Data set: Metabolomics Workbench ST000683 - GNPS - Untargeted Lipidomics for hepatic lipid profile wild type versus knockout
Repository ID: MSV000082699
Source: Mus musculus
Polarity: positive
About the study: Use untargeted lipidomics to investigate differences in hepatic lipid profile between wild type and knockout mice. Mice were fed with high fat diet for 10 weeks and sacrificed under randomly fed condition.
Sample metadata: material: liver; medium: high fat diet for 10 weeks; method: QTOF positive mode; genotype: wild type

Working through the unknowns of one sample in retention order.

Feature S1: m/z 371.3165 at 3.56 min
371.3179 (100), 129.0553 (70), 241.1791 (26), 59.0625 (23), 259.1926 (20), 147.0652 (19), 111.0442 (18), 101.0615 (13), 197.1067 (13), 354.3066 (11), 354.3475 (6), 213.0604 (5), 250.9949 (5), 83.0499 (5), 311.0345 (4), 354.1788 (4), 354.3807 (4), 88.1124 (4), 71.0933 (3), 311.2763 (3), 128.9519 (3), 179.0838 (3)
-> C22H43O4+; most likely C22H42O4 as [M+H]+. No structure assigned. This scan alone may not settle the call. Confidence 0.82.
Chance of each structure for C22H42O4 [M+H]+: Dioctyl adipate, CCCCCCCCOC(=O)CCCCC(=O)OCCCCCCCC, p=0.29; Di(2-ethylhexyl) adipate, CCCCC(CC)COC(=O)CCCCC(=O)OCC(CC)CCCC, p=0.17; something else, p=0.54
Peak formulas, by exact mass: 371.3179: C22H43O4+ (precursor); 241.1791: C14H25O3+ loss of C8H18O; 147.0652: C6H11O4+; 129.0553: C6H9O3+; 111.0442: C6H7O2+; 83.0499: C5H7O+

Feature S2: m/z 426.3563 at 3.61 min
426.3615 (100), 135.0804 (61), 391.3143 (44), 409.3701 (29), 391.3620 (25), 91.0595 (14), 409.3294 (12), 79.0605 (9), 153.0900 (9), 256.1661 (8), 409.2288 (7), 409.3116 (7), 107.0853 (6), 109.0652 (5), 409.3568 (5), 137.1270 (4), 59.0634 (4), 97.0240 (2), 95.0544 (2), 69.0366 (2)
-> Best ion formula, uncertain: C25H48NO4+.

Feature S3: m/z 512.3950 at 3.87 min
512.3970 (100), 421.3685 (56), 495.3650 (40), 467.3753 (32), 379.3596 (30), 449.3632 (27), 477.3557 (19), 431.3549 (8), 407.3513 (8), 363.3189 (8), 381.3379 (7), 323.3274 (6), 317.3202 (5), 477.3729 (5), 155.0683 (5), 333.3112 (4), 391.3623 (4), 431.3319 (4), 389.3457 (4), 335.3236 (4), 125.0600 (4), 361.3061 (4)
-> C29H54NO6+; most likely C29H50O6 as [M+NH4]+. No structure assigned. Confidence 0.87.
Peak formulas, by exact mass: 512.3970: C29H54NO6+ (precursor); 477.3557: C29H49O5+ loss of H2O + NH3; 467.3753: C28H51O5+ loss of CH3NO; 449.3632: C28H49O4+ loss of CH5NO2; 431.3549: C28H47O3+ loss of CH7NO3; 421.3685: C27H49O3+ loss of C2H5NO3; 407.3513: C26H47O3+ loss of C3H7NO3; 381.3379: C24H45O3+ loss of C5H9NO3; 379.3596: C25H47O2+ loss of C4H7NO4; 317.3202: C23H41+ loss of C6H13NO6; 125.0600: C7H9O2+

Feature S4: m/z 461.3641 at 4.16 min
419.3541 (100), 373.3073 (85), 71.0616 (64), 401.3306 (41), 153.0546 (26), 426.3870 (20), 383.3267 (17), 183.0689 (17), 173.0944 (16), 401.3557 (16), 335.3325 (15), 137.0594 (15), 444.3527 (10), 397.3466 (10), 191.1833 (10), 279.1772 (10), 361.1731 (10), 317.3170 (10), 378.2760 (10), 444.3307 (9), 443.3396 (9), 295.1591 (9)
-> Losses from the precursor: C2H2O to 419.3541.

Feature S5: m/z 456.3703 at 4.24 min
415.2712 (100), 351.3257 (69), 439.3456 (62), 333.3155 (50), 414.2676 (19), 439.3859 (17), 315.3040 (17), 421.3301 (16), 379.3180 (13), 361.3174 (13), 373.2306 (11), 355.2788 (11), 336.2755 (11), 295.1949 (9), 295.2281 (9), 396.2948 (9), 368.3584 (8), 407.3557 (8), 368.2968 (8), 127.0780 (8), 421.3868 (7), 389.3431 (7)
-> Losses from the precursor: NH3 to 439.3456.

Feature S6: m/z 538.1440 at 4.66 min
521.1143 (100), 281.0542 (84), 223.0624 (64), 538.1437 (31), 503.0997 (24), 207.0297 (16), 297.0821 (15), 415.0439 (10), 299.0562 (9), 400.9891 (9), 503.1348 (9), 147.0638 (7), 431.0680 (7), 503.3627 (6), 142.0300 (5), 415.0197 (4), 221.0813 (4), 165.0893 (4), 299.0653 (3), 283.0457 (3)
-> Likely siloxane background ion. Confidence 0.95.

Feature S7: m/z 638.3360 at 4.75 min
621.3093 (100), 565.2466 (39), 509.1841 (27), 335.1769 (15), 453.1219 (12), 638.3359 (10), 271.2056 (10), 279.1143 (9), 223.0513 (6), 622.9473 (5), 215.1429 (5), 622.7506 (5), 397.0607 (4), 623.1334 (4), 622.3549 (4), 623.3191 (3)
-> Best ion formula, uncertain: C33H54NO7P2+. Confidence 0.59.
Chance of each structure for C33H50O7P2 [M+NH4]+: CC(C)(C)c1ccc(OP2OCC3(CO2)COP(=O)(Oc2ccc(C(C)(C)C)cc2C(C)(C)C)OC3)c(C(C)(C)C)c1, p=0.39; something else, p=0.61
Peak formulas, by exact mass: 638.3359: C33H54NO7P2+ (precursor); 621.3093: C33H51O7P2+ loss of NH3; 565.2466: C29H43O7P2+ loss of C4H11N; 509.1841: C25H35O7P2+ loss of C8H19N; 453.1219: C21H27O7P2+ loss of C12H27N; 397.0607: C17H19O7P2+; 271.2056: C19H27O+; 215.1429: C15H19O+

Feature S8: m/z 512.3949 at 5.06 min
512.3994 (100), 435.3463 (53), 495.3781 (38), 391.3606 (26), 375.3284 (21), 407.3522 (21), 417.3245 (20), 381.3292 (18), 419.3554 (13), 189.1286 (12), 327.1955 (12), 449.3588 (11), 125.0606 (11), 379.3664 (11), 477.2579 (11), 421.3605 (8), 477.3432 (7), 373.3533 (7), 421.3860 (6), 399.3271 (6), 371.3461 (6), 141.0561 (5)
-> By mass alone: 125.0606 C7H9O2+.

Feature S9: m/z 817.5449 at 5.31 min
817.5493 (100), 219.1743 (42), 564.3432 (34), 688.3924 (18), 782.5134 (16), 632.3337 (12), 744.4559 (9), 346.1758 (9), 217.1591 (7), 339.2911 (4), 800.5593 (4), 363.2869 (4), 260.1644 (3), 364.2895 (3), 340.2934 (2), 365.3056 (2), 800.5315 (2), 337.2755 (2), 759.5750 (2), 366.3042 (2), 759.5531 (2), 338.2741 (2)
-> C48H73N4O7+; most likely C48H69N3O7 as [M+NH4]+. No structure assigned. Confidence 0.73.
Chance of each structure for C48H69N3O7 [M+NH4]+: CC(C)(C)c1cc(Cn2c(=O)n(Cc3cc(C(C)(C)C)c(O)c(C(C)(C)C)c3)c(=O)n(C(O)c3cc(C(C)(C)C)c(O)c(C(C)(C)C)c3)c2=O)cc(C(C)(C)C)c1O (in silico), p=0.12; CC(C)(C)c1cc(Cn2c(=O)n(Cc3cc(C(C)(C)C)c(O)c(C(C)(C)C)c3)c(=O)n(Cc3cc(C(C)(C)C)c(O)c(C(C)(C)CO)c3)c2=O)cc(C(C)(C)C)c1O (in silico), p=0.04; something else, p=0.84
Peak formulas, by exact mass: 817.5493: C48H73N4O7+ (precursor); 782.5134: C48H68N3O6+ loss of H2O + NH3; 744.4559: C44H62N3O7+ loss of C4H11N; 688.3924: C40H54N3O7+ loss of C8H19N; 632.3337: C36H46N3O7+ loss of C12H27N; 564.3432: C33H46N3O5+; 365.3056: C23H41O3+; 363.2869: C18H39N2O5+; 346.1758: C18H24N3O4+; 339.2911: C21H39O3+; 337.2755: C21H37O3+; 260.1644: C16H22NO2+; 219.1743: C15H23O+; 217.1591: C15H21O+

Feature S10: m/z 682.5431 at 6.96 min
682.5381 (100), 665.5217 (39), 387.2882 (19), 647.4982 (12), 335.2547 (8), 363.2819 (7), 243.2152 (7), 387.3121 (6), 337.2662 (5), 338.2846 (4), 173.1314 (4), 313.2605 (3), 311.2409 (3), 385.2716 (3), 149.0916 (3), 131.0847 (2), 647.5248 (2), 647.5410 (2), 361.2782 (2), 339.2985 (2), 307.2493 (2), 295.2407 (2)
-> Composition C43H72NO5+; not identified further. This scan alone may not settle the call.

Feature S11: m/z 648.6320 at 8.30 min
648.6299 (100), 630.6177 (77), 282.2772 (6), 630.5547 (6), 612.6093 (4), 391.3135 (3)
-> Tentatively the lipid Cer 42:2;O2 (C42H81NO3, [M+H]+). Confidence 0.53.
Peak formulas, by exact mass: 648.6299: C42H82NO3+ (precursor); 630.6177: C42H80NO2+ loss of H2O; 612.6093: C42H78NO+ loss of 2 H2O

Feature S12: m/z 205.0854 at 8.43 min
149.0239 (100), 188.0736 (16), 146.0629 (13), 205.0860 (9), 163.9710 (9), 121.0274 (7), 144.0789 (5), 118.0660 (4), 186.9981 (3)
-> [M+H-H2O]+ of C12H14O4; a weak lead is Monobutyl phthalate, CCCCOC(=O)c1ccccc1C(=O)O or something close to it. Confidence 0.62.
Chance of each structure for C12H14O4 [M+H-H2O]+: Monobutyl phthalate, CCCCOC(=O)c1ccccc1C(=O)O, p=0.35; something else, p=0.65
Peak formulas, by exact mass: 205.0860: C12H13O3+ (precursor); 149.0239: C8H5O3+ loss of C4H8

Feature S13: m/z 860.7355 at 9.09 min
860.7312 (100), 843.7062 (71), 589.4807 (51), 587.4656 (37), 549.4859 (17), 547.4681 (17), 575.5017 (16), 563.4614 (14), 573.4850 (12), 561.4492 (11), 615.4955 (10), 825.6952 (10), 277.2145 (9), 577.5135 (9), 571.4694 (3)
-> Best ion formula, uncertain: C53H98NO7+.
Peak formulas, by exact mass: 860.7312: C53H98NO7+ (precursor); 843.7062: C53H95O7+ loss of NH3; 825.6952: C53H93O6+ loss of H2O + NH3; 615.4955: C39H67O5+; 589.4807: C37H65O5+; 587.4656: C37H63O5+; 575.5017: C37H67O4+; 573.4850: C37H65O4+; 571.4694: C37H63O4+; 561.4492: C35H61O5+; 549.4859: C35H65O4+

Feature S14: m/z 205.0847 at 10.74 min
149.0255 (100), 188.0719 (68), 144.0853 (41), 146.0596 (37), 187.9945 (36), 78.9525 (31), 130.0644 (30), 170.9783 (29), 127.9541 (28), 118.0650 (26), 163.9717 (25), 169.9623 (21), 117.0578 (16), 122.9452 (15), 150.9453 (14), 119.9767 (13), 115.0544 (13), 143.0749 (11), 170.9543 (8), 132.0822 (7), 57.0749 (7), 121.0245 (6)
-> Best ion formula, uncertain: C12H13O3+. This scan alone may not settle the call. Some main peaks are unassigned, so the spectrum may be mixed.

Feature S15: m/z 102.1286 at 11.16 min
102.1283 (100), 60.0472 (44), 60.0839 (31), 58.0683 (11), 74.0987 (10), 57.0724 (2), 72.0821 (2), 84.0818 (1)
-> Best ion formula, uncertain: C6H16N+.

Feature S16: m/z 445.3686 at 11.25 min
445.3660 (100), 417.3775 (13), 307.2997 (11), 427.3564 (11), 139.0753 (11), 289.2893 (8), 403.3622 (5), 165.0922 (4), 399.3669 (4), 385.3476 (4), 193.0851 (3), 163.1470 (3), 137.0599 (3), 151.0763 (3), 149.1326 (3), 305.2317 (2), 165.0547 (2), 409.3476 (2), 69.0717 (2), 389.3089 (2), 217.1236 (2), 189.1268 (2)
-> Composition C29H49O3+; not identified further. Confidence 0.98.
Peak formulas, by exact mass: 445.3660: C29H49O3+ (precursor); 427.3564: C29H47O2+ loss of H2O; 409.3476: C29H45O+ loss of 2 H2O; 385.3476: C27H45O+ loss of C2H4O2; 307.2997: C21H39O+ loss of C8H10O2; 289.2893: C21H37+ loss of C8H12O3; 217.1236: C14H17O2+; 193.0851: C11H13O3+; 189.1268: C13H17O+; 165.0922: C10H13O2+; 165.0547: C9H9O3+; 151.0763: C9H11O2+; 149.1326: C11H17+; 139.0753: C8H11O2+; 137.0599: C8H9O2+

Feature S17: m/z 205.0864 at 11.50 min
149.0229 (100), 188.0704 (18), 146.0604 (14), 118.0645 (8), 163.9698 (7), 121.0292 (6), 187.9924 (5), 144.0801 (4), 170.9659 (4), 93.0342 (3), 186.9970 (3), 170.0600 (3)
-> [M+H-H2O]+ of C12H14O4; a weak lead is Monobutyl phthalate, CCCCOC(=O)c1ccccc1C(=O)O or something close to it. Likely class: Benzene and substituted derivatives. Confidence 0.62.
Chance of each structure for C12H14O4 [M+H-H2O]+: Monobutyl phthalate, CCCCOC(=O)c1ccccc1C(=O)O, p=0.39; something else, p=0.61
Peak formulas, by exact mass: 149.0229: C8H5O3+ loss of C4H8; 121.0292: C7H5O2+ loss of C5H8O

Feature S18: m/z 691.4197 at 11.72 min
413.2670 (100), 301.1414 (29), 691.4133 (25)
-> Best ion formula, uncertain: C40H60NaO8+. This scan alone may not settle the call. Confidence 0.72.
Peak formulas, by exact mass: 691.4133: C40H60NaO8+ (precursor); 301.1414: C16H22NaO4+
